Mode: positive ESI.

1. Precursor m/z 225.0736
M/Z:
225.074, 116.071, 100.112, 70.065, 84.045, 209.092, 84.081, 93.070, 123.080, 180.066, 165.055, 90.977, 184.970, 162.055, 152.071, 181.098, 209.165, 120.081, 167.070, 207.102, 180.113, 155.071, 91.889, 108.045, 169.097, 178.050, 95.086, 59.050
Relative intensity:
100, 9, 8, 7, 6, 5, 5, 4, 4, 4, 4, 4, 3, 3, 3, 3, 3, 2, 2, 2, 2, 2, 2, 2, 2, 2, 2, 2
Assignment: Low-mass fragments fit 155.071 C8H11O3+, 152.071 C8H10NO2+, 120.081 C8H10N+, 116.071 C5H10NO2+, 108.045 C6H6NO+, 95.086 C7H11+, 93.070 C7H9+, 84.045 C4H6NO+, 70.065 C4H8N+, 59.050 C3H7O+. Commonly read as 120.081 (phenylalanine immonium), 84.045 (glutamate or glutamine fragment), 70.065 (proline immonium), though other structures fit. No formula scored well. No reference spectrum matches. tR 38 s.

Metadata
Sample origin: Mus musculus
MS platform: Q Exactive
Material: feces
Project: Mono-Colonized GF Reporter Mice
